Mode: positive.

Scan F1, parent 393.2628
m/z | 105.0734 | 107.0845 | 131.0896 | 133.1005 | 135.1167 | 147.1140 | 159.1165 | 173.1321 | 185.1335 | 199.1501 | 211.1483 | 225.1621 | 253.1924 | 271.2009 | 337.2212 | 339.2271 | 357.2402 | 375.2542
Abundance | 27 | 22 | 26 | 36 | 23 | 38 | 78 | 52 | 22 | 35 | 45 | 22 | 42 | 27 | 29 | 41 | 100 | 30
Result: Ion C23H37O5+, likely [M+H]+ of C23H36O5; structure open. Retention 245 s.

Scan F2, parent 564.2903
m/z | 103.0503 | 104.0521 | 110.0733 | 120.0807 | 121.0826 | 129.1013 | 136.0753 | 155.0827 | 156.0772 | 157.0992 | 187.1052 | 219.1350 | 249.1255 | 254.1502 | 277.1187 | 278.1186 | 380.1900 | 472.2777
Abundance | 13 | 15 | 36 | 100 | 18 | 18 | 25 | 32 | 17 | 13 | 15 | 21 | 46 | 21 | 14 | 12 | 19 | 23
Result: Small ions: 136.0753 C8H10NO+, 120.0807 C8H10N+, 103.0503 C3H7N2O2+. Commonly read as 136.0753 (tyrosine immonium), 120.0807 (phenylalanine immonium), though other structures fit. Retention 201 s.

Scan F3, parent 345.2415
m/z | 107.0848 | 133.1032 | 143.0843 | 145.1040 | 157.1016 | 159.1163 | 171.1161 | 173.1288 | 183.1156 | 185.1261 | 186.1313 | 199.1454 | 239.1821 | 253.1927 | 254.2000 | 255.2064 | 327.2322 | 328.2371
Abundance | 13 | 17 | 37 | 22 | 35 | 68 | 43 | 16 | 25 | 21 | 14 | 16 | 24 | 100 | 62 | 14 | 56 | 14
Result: Composition C22H33O3+; not identified further. Another ion of the same compound would help confirm this. Retention 286 s.

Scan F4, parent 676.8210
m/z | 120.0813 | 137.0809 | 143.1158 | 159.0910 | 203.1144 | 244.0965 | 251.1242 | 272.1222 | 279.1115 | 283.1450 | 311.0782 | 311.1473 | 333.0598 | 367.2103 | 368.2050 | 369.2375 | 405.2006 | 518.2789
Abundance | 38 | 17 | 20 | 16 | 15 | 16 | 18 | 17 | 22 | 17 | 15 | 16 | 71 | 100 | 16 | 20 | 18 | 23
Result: Small ions: 159.0910 C10H11N2+, 120.0813 C8H10N+. Commonly read as 159.0910 (tryptophan immonium), 120.0813 (phenylalanine immonium), though other structures fit. Retention 230 s.

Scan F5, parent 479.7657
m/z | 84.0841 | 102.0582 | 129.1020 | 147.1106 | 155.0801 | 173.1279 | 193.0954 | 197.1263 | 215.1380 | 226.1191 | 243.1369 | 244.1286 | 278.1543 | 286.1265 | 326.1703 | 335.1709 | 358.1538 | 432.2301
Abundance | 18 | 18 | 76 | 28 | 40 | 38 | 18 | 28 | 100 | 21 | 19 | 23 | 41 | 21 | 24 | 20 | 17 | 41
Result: Small ions: 129.1020 C6H13N2O+. Retention 209 s.

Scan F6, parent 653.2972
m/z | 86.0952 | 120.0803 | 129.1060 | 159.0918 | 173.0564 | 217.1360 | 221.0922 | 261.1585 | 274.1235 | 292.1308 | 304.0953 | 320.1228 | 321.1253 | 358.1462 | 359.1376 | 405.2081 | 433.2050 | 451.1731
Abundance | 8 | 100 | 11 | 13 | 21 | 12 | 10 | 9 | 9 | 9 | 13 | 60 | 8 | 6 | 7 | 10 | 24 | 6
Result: Small ions: 159.0918 C10H11N2+, 120.0803 C8H10N+. Commonly read as 120.0803 (phenylalanine immonium), though other structures fit. Retention 214 s.

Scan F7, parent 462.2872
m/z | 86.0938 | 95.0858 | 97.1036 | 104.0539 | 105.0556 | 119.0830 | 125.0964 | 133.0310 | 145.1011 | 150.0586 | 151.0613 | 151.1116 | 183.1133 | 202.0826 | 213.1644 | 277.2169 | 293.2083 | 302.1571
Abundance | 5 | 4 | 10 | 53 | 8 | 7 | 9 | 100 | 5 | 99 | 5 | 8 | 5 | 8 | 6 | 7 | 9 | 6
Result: Best ion formula, uncertain: C23H44NO6S+. (p = 0.52). Retention 225 s.
Peak assignments: 277.2169: C18H29O2+; 213.1644: C16H21+; 151.1116: C10H15O+; 150.0586: C5H12NO2S+; 145.1011: C11H13+; 133.0310: C5H9O2S+; 125.0964: C8H13O+; 95.0858: C7H11+

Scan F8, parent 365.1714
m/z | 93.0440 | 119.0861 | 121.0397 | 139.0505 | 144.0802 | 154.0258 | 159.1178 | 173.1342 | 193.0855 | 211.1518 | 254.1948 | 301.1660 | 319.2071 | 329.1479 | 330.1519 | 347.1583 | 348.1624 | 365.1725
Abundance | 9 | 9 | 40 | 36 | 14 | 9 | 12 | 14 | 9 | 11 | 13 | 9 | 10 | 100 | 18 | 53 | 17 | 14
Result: Formula candidates: C18H25N2O6+ (62% of fragment height). Small ions: 144.0802 C10H10N+, 93.0440 C5H5N2+. Retention 222 s.

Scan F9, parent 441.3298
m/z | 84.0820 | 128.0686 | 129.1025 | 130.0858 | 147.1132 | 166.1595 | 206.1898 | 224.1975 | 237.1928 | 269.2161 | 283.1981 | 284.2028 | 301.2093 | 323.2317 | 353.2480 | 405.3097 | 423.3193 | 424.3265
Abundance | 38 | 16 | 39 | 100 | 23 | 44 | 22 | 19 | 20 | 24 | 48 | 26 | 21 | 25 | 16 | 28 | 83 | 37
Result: Best ion formula, uncertain: C24H45N2O5+. (p = 0.69). Retention 278 s.
Peak assignments: 423.3193: C24H43N2O4+ loss of H2O; 405.3097: C24H41N2O3+ loss of 2 H2O; 323.2317: C18H31N2O3+; 206.1898: C14H24N+; 166.1595: C11H20N+; 147.1132: C6H15N2O2+; 130.0858: C6H12NO2+; 129.1025: C6H13N2O+

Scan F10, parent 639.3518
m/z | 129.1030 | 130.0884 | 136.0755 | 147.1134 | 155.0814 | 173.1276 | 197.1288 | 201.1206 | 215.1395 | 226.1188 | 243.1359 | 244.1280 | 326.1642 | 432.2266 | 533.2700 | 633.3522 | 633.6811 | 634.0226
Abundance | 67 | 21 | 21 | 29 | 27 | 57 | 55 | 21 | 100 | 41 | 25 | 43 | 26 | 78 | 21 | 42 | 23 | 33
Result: Small ions: 155.0814 C7H11N2O2+, 136.0755 C8H10NO+. Commonly read as 136.0755 (tyrosine immonium), though other structures fit. Retention 210 s.

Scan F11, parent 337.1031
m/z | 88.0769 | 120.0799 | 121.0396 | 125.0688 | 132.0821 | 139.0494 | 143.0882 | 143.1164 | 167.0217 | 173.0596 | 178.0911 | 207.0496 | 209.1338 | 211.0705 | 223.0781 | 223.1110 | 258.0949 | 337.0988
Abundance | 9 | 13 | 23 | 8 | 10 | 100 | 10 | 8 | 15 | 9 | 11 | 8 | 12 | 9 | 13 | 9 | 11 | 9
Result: Small ions: 139.0494 C6H7N2O2+, 120.0799 C8H10N+. Retention 192 s.

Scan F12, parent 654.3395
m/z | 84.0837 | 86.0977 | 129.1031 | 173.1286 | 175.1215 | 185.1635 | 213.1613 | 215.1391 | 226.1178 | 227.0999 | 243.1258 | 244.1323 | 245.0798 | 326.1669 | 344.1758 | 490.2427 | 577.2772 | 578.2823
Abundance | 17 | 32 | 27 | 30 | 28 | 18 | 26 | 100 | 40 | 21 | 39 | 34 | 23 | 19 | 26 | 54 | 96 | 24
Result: No annotation. Retention 221 s.

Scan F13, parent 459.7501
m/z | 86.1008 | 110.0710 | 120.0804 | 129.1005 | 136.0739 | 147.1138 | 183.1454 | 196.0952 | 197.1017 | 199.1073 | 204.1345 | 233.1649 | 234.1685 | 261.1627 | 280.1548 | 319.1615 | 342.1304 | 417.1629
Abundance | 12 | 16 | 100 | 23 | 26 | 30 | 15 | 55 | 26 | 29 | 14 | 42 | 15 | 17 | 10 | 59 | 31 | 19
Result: Small ions: 120.0804 C8H10N+, 110.0710 C5H8N3+. Commonly read as 120.0804 (phenylalanine immonium), 110.0710 (histidine immonium), though other structures fit. Retention 195 s.

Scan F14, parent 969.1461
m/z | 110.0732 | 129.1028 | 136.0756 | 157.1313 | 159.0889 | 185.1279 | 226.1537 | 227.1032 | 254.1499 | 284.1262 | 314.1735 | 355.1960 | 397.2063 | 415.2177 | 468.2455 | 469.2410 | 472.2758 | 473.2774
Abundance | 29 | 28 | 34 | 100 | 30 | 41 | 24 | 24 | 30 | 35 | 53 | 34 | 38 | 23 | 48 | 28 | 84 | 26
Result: Small ions: 136.0756 C8H10NO+, 129.1028 C6H13N2O+. Commonly read as 136.0756 (tyrosine immonium), though other structures fit. Retention 276 s.

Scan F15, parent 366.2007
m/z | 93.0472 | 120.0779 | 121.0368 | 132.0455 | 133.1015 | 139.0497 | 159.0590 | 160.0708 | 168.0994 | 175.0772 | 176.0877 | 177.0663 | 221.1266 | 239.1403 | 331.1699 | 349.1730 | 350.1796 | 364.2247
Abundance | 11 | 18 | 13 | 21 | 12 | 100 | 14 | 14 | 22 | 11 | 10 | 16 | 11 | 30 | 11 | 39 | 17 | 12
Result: Best ion formula, uncertain: C18H28N3O5+. This scan alone may not settle the call. (p = 0.75). Retention 197 s.
Ranked candidates for C18H27N3O5 [M+H]+: Ser-Leu-Phe, CC(C)CC(NC(=O)C(N)CO)C(=O)NC(Cc1ccccc1)C(=O)O, p=0.10; Leu-Ser-Phe, CC(C)CC(N)C(=O)NC(CO)C(=O)NC(Cc1ccccc1)C(=O)O, p=0.07; Phe-Leu-Ser, CC(C)CC(NC(=O)C(N)Cc1ccccc1)C(=O)NC(CO)C(=O)O, p=0.03; Ser-Ile-Phe, CCC(C)C(NC(=O)C(N)CO)C(=O)NC(Cc1ccccc1)C(=O)O, p=0.03; none of these, p=0.77
Peak assignments: 239.1403: C15H17N3+•; 177.0663: C9H9N2O2+; 160.0708: C5H10N3O3+; 139.0497: C6H7N2O2+; 133.1015: C10H13+

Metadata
Organism: Mus musculus
Acquired on: impact
Study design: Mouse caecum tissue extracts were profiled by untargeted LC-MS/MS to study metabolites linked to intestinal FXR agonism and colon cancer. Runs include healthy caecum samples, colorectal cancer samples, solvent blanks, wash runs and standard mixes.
Sample: health: healthy; method: C18 RP-UHPLC, Bruker Maxis Impact, positive ESI; extract: methanol-water (1:1); material: caecum tissue
Title: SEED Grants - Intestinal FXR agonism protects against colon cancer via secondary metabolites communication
